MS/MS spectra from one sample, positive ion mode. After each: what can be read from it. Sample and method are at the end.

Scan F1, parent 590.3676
mass=481.2938, abundance=999, ann=C30H41O5+
mass=499.3050, abundance=384, ann=C30H43O6+ loss of C3H9NO2
mass=111.0803, abundance=325, ann=C7H11O+
mass=463.2841, abundance=290, ann=C30H39O4+
mass=123.0802, abundance=191, ann=C8H11O+
mass=139.0751, abundance=176, ann=C8H11O2+
mass=165.0905, abundance=155, ann=C10H13O2+
mass=189.1267, abundance=152, ann=C13H17O+
mass=97.0646, abundance=143, ann=C6H9O+
mass=590.3636, abundance=138, ann=C33H52NO8+ precursor
mass=95.0490, abundance=122, ann=C6H7O+
mass=369.2040, abundance=118, ann=C23H29O4+
mass=161.0960, abundance=115, ann=C11H13O+
mass=175.1115, abundance=110, ann=C12H15O+
Interpretation: Tentatively CCC(=O)OC(C)(C)C=CC(=O)C(C)(O)C1C(O)CC2(C)C3CC=C4C(CC(O)C(=O)C4(C)C)C3(C)C(=O)CC12C (C33H48O8, [M+NH4]+). It comes off at 266 s.
Chance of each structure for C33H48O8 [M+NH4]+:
0.62 CCC(=O)OC(C)(C)C=CC(=O)C(C)(O)C1C(O)CC2(C)C3CC=C4C(CC(O)C(=O)C4(C)C)C3(C)C(=O)CC12C
0.38 other

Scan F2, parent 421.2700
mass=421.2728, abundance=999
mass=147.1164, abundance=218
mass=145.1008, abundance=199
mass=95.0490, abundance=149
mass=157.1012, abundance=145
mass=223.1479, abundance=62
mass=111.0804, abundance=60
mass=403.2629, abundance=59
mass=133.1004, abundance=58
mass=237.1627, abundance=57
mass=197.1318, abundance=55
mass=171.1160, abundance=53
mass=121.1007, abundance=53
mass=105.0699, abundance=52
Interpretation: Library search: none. No formula scored well. By mass alone: 171.1160 C13H15+, 157.1012 C12H13+, 147.1164 C11H15+, 145.1008 C11H13+, 133.1004 C10H13+, 121.1007 C9H13+, 111.0804 C7H11O+, 105.0699 C8H9+, 95.0490 C6H7O+. It comes off at 266 s.

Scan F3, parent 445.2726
mass=445.2722, abundance=999, ann=C30H37O3+ precursor
mass=95.0490, abundance=197, ann=C6H7O+
mass=187.1113, abundance=116, ann=C13H15O+
mass=145.1003, abundance=72, ann=C11H13+
mass=427.2619, abundance=66, ann=C30H35O2+ loss of H2O
mass=159.0800, abundance=65, ann=C11H11O+
mass=161.0958, abundance=63, ann=C11H13O+
mass=213.1628, abundance=63, ann=C16H21+
mass=334.8295, abundance=63
mass=157.1005, abundance=60, ann=C12H13+
mass=309.1842, abundance=56, ann=C21H25O2+
mass=385.2505, abundance=56, ann=C28H33O+ loss of C2H4O2
mass=238.8602, abundance=56
mass=119.0854, abundance=55, ann=C9H11+
Interpretation: Tentative composition C30H37O3+. A better scan would help confirm this. It comes off at 266 s.

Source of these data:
Sample origin: Cucumis melo
Acquired on: Q Exactive
Study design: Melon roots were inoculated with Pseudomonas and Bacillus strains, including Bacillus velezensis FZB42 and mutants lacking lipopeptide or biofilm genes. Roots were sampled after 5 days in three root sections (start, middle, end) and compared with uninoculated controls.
Treatment: Bacillus velezensis FZB42
Genotype: FZB42 bmyA mutant
Material: root, middle section
Time: 5 days
Dataset: bacterized roots
MassIVE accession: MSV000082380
